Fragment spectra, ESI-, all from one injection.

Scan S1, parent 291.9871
[291.9874]=0.880 [C8H4F6NO2S- precursor] | [282.9572]=0.021 | [228.0252]=1.000 [C8H4F6N-] | [129.0013]=0.022 | [110.0800]=0.023 | [104.9428]=0.023
-> Tentative composition C8H4F6NO2S-. Eluted at 1031 s.
Chance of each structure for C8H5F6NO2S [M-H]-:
  3,5-bis(trifluoromethyl)benzenesulfonamide, NS(=O)(=O)c1cc(C(F)(F)F)cc(C(F)(F)F)c1 0.33
  not listed 0.67

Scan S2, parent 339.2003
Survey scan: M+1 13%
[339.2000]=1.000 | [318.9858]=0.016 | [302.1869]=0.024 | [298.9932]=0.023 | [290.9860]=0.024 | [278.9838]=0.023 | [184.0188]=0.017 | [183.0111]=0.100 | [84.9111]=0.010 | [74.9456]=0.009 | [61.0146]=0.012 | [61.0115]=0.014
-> Likely formula C19H32O3S ([M-H]-, ion C19H31O3S-). Eluted at 980 s.

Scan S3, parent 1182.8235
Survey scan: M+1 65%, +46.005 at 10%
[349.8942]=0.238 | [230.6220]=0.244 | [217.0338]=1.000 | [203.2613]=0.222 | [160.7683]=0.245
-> Tentative composition C62H108N11O11-. Another ion of the same compound would help confirm this. Eluted at 1043 s.

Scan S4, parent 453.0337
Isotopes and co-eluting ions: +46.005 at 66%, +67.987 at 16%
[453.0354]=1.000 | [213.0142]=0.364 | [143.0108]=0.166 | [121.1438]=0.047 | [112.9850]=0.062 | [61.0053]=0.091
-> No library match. Candidate ion formulas, none certain: C20H13N4O5S2- 0.12. Eluted at 1017 s.

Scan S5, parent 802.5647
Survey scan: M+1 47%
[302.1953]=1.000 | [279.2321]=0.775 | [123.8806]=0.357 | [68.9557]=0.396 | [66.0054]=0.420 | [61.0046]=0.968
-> Tentative composition C43H81NO10P-. A better scan would help confirm this. Some main peaks are unassigned, so the spectrum may be mixed. Eluted at 1038 s.

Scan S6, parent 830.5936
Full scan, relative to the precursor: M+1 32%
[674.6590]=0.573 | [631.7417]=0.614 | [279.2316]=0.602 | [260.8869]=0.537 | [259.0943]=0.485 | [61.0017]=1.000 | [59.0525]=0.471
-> Tentative composition C45H85NO10P-. Some main peaks are unassigned, so the spectrum may be mixed. Eluted at 1034 s.

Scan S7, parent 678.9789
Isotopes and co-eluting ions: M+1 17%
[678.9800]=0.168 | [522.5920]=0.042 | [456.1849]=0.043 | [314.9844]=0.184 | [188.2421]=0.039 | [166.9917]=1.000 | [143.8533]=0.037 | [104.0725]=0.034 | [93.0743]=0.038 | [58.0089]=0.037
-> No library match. Candidate ion formulas, none certain: C17H16N2O25P- 0.18. Eluted at 1002 s.

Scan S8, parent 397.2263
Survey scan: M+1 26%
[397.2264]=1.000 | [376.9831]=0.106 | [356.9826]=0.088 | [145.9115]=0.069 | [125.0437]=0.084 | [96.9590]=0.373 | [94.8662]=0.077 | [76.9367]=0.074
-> Tentative composition C18H37O7S-. Another ion of the same compound would help confirm this. Eluted at 1010 s.

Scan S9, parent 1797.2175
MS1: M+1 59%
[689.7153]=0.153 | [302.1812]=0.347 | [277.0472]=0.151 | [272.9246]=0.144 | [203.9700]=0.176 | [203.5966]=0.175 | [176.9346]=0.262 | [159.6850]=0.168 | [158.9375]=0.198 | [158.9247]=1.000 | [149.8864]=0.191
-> Tentative composition C94H177N2O25P2-. The selected precursor is its M+1 isotope peak. Eluted at 1014 s.

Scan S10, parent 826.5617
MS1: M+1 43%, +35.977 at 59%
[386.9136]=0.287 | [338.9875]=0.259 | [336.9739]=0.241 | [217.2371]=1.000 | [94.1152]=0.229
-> Tentative composition C45H81NO10P-. Some main peaks are unassigned, so the spectrum may be mixed. Eluted at 1035 s.

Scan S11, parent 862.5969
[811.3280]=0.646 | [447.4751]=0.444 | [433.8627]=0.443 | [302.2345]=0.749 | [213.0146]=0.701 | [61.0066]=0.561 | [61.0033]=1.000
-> Tentative composition C49H85NO9P-. The spectrum may be mixed. Eluted at 1042 s.

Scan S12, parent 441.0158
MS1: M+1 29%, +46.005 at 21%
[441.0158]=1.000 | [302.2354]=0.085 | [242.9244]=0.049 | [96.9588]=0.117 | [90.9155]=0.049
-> Likely inorganic or metal-containing ion. Eluted at 981 s.

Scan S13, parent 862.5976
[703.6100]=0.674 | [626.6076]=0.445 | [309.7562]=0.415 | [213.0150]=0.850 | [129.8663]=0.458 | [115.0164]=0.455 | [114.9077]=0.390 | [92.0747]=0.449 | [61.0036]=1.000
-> Tentative composition C49H85NO9P-. The spectrum may be mixed. Eluted at 1008 s.

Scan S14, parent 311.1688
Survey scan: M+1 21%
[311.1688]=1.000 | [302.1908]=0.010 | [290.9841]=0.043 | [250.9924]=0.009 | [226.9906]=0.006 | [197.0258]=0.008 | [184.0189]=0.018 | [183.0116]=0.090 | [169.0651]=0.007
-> The ion is C17H27O3S-. Eluted at 1043 s.

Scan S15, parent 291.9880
[291.9877]=0.973 [C8H4F6NO2S- precursor] | [228.0253]=1.000 [C8H4F6N-] | [217.2266]=0.063 | [112.1937]=0.021 | [60.7152]=0.034 | [50.0916]=0.022
-> Likely formula C8H5F6NO2S ([M-H]-, ion C8H4F6NO2S-). A better scan would help confirm this. Eluted at 1012 s.
Chance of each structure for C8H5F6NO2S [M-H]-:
  3,5-bis(trifluoromethyl)benzenesulfonamide, NS(=O)(=O)c1cc(C(F)(F)F)cc(C(F)(F)F)c1 0.08
  1-(sulfinoamino)-3,5-bis(trifluoromethyl)benzene, O=S(O)Nc1cc(C(F)(F)F)cc(C(F)(F)F)c1 0.04
  not listed 0.88

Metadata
Organism or sample type: Mus musculus
Acquired on: Thermo Q Exactive HF-X Orbitrap
Study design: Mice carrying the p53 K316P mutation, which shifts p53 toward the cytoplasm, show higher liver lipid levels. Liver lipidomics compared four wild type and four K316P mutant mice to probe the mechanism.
Material: liver
Extract: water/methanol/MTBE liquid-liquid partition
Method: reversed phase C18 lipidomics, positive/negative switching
Strain: C57BL/6J
Genotype: p53 K316P mutant
Dataset: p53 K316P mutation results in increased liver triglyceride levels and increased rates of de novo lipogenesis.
